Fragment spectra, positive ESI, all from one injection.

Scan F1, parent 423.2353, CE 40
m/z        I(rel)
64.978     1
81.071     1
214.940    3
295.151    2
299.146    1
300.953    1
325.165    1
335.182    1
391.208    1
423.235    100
Tentative composition C21H36NaO7+. This ion alone may not settle the call. Retention time: 369 s.

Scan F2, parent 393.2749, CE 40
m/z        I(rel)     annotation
67.055     13         C5H7+
70.066     59         C4H8N+
72.082     15         C4H10N+
79.055     13         C6H7+
87.092     15         C4H11N2+
88.076     10         C4H10NO+
93.070     13         C7H9+
145.065    10         C10H9O+
147.080    15         C10H11O+
175.076    13         C11H11O2+
201.092    13         C13H13O2+
271.169    13
328.227    13         C21H30NO2+
357.254    62         C22H33N2O2+
375.215    11
375.264    100
376.268    11
393.274    75         C22H37N2O4+ precursor
Likely formula C22H36N2O4 ([M+H]+, ion C22H37N2O4+). (p = 0.82). Retention time: 373 s.

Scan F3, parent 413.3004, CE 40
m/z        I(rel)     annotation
67.055     2          C5H7+
69.070     2          C5H9+
70.066     12         C4H8N+
72.081     3          C4H10N+
79.055     2          C6H7+
81.070     3          C6H9+
93.070     2          C7H9+
95.086     2          C7H11+
118.086    3          C5H12NO2+
215.063    10
353.200    3
359.269    2          C22H35N2O2+
377.280    8          C22H37N2O3+
381.262    17
395.239    12
395.290    18         C22H39N2O4+
396.292    2
413.299    100        C22H41N2O5+ precursor
Likely formula C22H40N2O5 ([M+H]+, ion C22H41N2O5+). A better scan would help confirm this. (p = 0.71) The spectrum may be mixed. Retention time: 373 s.

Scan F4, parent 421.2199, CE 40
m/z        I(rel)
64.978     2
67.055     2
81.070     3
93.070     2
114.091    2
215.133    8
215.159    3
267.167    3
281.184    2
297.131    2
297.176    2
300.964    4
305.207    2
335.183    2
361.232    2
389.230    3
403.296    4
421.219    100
Tentative composition C21H34NaO7+. This ion alone may not settle the call. The spectrum may be mixed. Retention time: 372 s.

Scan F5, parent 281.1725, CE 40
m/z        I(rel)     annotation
55.055     2          C4H7+
67.055     3          C5H7+
69.070     4          C5H9+
81.034     5          C5H5O+
81.070     4          C6H9+
93.070     2          C7H9+
95.049     3          C6H7O+
95.086     2          C7H11+
105.070    2          C8H9+
109.101    2          C8H13+
114.103    4
151.112    6          C10H15O+
221.201    3
222.185    5
249.146    7          C13H22NaO3+
264.208    3
267.090    2
281.172    100        C14H26NaO4+ precursor
Likely formula C14H26O4 ([M+Na]+, ion C14H26NaO4+). A better scan would help confirm this. (p = 0.90). Retention time: 369 s.
Ranked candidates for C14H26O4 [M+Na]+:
  Tetradecanedioic acid, O=C(O)CCCCCCCCCCCCC(=O)O (0.08)
  none of these (0.92)

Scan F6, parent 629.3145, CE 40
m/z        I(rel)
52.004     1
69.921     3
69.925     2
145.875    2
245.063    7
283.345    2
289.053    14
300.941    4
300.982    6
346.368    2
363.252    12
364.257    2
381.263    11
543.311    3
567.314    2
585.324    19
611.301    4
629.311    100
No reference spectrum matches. Formula: undetermined. Retention time: 371 s.

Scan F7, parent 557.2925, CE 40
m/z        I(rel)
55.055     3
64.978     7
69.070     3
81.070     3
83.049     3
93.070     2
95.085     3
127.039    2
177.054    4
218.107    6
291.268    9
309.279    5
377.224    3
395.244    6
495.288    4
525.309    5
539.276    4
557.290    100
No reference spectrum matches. Formula: undetermined. Small ions: 95.085 C7H11+, 93.070 C7H9+, 81.070 C6H9+, 69.070 C5H9+, 55.055 C4H7+. Retention time: 370 s.

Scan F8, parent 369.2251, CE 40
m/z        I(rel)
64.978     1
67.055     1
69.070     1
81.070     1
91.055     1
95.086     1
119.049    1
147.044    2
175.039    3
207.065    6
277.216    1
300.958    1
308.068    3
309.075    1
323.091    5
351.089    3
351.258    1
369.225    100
Tentative composition C18H34NaO6+. This ion alone may not settle the call. Retention time: 373 s.

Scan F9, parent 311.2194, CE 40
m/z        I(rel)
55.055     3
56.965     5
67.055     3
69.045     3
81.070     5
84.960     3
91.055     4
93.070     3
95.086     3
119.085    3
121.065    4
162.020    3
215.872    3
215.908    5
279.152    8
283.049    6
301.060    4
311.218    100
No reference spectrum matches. Formula: undetermined. Small ions: 95.086 C7H11+, 93.070 C7H9+, 91.055 C7H7+, 81.070 C6H9+, 69.045 C3H5N2+, 67.055 C5H7+, 55.055 C4H7+. Commonly read as 91.055 (benzyl or tropylium), though other structures fit. The spectrum may be mixed. Retention time: 371 s.

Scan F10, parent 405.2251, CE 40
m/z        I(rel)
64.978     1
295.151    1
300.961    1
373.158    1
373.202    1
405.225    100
Tentative composition C21H34NaO6+. A better scan would help confirm this. Retention time: 373 s.

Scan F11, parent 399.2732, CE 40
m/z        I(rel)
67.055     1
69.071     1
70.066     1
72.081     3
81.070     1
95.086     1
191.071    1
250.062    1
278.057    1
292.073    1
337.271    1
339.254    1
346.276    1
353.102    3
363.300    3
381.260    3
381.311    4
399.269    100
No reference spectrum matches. Formula: undetermined. Precursor loses C2H4O2 to 339.254. Small ions: 95.086 C7H11+, 81.070 C6H9+, 72.081 C4H10N+, 70.066 C4H8N+, 69.071 C5H9+, 67.055 C5H7+. Commonly read as 70.066 (proline immonium), though other structures fit. Retention time: 369 s.

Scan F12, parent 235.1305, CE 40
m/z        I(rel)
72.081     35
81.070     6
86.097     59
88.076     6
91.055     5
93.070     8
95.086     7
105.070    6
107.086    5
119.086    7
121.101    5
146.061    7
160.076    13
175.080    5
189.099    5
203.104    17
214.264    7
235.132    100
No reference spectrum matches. Formula: undetermined. Precursor loses CH4O to 203.104. Small ions: 121.101 C9H13+, 107.086 C8H11+, 95.086 C7H11+, 93.070 C7H9+, 88.076 C4H10NO+, 86.097 C5H12N+, 81.070 C6H9+, 72.081 C4H10N+. Commonly read as 86.097 (leucine or isoleucine immonium), though other structures fit. Retention time: 372 s.

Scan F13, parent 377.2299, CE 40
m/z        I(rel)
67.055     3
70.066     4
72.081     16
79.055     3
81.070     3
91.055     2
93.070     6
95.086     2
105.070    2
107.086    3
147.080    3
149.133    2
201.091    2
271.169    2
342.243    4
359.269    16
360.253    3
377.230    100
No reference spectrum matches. Formula: undetermined. Small ions: 149.133 C11H17+, 107.086 C8H11+, 105.070 C8H9+, 95.086 C7H11+, 93.070 C7H9+, 91.055 C7H7+, 81.070 C6H9+, 79.055 C6H7+, 72.081 C4H10N+, 70.066 C4H8N+, 67.055 C5H7+. Commonly read as 70.066 (proline immonium), though other structures fit. The spectrum may be mixed. Retention time: 369 s.

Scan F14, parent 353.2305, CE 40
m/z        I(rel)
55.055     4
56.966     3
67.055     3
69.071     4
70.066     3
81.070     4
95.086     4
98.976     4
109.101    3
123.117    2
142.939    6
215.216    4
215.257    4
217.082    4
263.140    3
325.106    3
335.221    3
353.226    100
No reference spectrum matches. Formula: undetermined. Precursor loses H2O to 335.221. Small ions: 123.117 C9H15+, 109.101 C8H13+, 95.086 C7H11+, 81.070 C6H9+, 70.066 C4H8N+, 69.071 C5H9+, 67.055 C5H7+, 55.055 C4H7+. Commonly read as 70.066 (proline immonium), though other structures fit. The spectrum may be mixed. Retention time: 368 s.

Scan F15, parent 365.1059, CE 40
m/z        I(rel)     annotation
56.966     2
64.978     2
72.081     3
79.055     2          C6H7+
81.070     2          C6H9+
93.070     2          C7H9+
95.086     2          C7H11+
105.070    2          C8H9+
107.086    1          C8H11+
109.065    2          C7H9O+
185.042    11         C6H10NaO5+
203.053    31         C6H12NaO6+
219.743    3
229.076    2
273.187    2
333.205    5
347.184    2
365.106    100        C12H22NaO11+ precursor
Tentative composition C12H22NaO11+. (p = 0.86) The spectrum may be mixed. Retention time: 370 s.

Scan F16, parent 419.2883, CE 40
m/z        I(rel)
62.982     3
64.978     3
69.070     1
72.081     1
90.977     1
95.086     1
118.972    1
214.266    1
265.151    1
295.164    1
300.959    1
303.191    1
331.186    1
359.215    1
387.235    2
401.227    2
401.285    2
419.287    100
Ion formula C22H40N2NaO4+; adduct and structure open. This ion alone may not settle the call. The spectrum may be mixed. Retention time: 369 s.

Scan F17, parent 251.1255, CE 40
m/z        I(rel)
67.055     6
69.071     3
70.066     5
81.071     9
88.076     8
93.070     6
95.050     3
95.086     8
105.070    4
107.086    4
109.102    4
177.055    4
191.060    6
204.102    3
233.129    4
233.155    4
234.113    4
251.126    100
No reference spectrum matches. Formula: undetermined. Small ions: 109.102 C8H13+, 107.086 C8H11+, 95.086 C7H11+, 95.050 C6H7O+, 93.070 C7H9+, 88.076 C4H10NO+, 81.071 C6H9+, 70.066 C4H8N+, 69.071 C5H9+, 67.055 C5H7+. Commonly read as 70.066 (proline immonium), though other structures fit. The spectrum may be mixed. Retention time: 369 s.

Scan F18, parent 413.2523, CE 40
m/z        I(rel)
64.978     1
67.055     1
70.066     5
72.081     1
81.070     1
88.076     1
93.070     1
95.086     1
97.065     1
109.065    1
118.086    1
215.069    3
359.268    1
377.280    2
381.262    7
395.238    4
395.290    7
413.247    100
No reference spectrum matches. Formula: undetermined. Small ions: 118.086 C5H12NO2+, 97.065 C6H9O+, 95.086 C7H11+, 93.070 C7H9+, 88.076 C4H10NO+, 81.070 C6H9+, 72.081 C4H10N+, 70.066 C4H8N+, 67.055 C5H7+. Commonly read as 70.066 (proline immonium), though other structures fit. The spectrum may be mixed. Retention time: 373 s.

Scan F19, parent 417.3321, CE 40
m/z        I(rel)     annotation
58.066     10         C3H8N+
67.055     9          C5H7+
69.071     6          C5H9+
70.066     54         C4H8N+
72.081     20         C4H10N+
81.070     10         C6H9+
88.076     8          C4H10NO+
95.086     11         C7H11+
167.070    35         C9H11O3+
181.050    17         C9H9O4+
215.956    11
257.187    7          C13H25N2O3+
352.284    6          C21H38NO3+
363.302    7          C22H39N2O2+
381.310    7
399.261    18
399.322    39         C22H43N2O4+
417.334    100        C22H45N2O5+ precursor
Tentative composition C22H45N2O5+. This ion alone may not settle the call. (p = 0.73) The spectrum may be mixed. Retention time: 371 s.

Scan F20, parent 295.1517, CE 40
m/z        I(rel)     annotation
55.055     3          C4H7+
67.055     3          C5H7+
69.071     2          C5H9+
81.070     4          C6H9+
83.049     3          C5H7O+
84.960     3
90.977     6
93.070     3          C7H9+
95.086     4          C7H11+
105.070    2          C8H9+
107.050    15         C7H7O+
109.101    3          C8H13+
158.964    3
174.128    9
215.909    11
277.141    3          C14H22NaO4+
277.215    4
295.152    100        C14H24NaO5+ precursor
Likely formula C14H24O5 ([M+Na]+, ion C14H24NaO5+). (p = 0.89) The spectrum may be mixed. Retention time: 371 s.

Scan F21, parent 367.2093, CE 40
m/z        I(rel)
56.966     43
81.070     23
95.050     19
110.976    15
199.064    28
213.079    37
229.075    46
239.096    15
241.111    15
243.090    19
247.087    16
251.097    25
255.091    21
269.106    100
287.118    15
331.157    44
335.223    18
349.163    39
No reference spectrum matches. Formula: undetermined. Small ions: 95.050 C6H7O+, 81.070 C6H9+. The spectrum may be mixed. Retention time: 373 s.

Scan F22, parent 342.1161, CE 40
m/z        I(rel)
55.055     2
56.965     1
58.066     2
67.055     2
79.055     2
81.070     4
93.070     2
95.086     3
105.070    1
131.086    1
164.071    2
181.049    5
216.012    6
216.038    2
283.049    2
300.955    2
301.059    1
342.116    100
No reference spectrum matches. Candidate ion formulas, none certain: C13H21NNaO8+ (score 0.49, explains 73%). Small ions: 131.086 C10H11+, 105.070 C8H9+, 95.086 C7H11+, 93.070 C7H9+, 81.070 C6H9+, 79.055 C6H7+, 67.055 C5H7+, 58.066 C3H8N+, 55.055 C4H7+. Retention time: 370 s.

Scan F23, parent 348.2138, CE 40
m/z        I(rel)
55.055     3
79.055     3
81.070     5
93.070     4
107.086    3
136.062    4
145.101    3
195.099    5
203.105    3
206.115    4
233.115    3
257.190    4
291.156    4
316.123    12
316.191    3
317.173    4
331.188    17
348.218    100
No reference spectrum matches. Formula: undetermined. Precursor loses NH3 to 331.188. Small ions: 145.101 C11H13+, 107.086 C8H11+, 93.070 C7H9+, 81.070 C6H9+, 79.055 C6H7+, 55.055 C4H7+. The spectrum may be mixed. Retention time: 369 s.

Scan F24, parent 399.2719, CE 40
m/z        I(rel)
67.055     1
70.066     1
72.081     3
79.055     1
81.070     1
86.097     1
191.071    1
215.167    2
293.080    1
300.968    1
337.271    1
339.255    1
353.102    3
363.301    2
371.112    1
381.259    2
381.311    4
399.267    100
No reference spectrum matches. Formula: undetermined. Small ions: 86.097 C5H12N+, 81.070 C6H9+, 79.055 C6H7+, 72.081 C4H10N+, 70.066 C4H8N+, 67.055 C5H7+. Commonly read as 70.066 (proline immonium), though other structures fit. The spectrum may be mixed. Retention time: 370 s.

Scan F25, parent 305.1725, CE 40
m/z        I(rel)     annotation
55.055     14         C4H7+
67.055     11         C5H7+
69.071     17         C5H9+
81.070     26         C6H9+
93.070     17         C7H9+
95.050     33         C6H7O+
95.086     20         C7H11+
107.086    13         C8H11+
109.065    36         C7H9O+
109.102    14         C8H13+
119.086    7          C9H11+
121.101    13         C9H13+
123.117    11         C9H15+
133.101    7          C10H13+
137.132    7          C10H17+
287.237    8
288.232    11
305.174    100        C16H26NaO4+ precursor
Likely formula C16H26O4 ([M+Na]+, ion C16H26NaO4+). (p = 0.77) The spectrum may be mixed. Retention time: 370 s.

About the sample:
Source: Triticum aestivum
Mass spectrometer: Thermo Q Exactive HF-X Orbitrap
Method: positive polarity, C18
Material: grain
Strain: Zhoumai 22
Extract: 80% methanol
Sample metadata: cultivar: ZM22; sample source: wheat grains
Project: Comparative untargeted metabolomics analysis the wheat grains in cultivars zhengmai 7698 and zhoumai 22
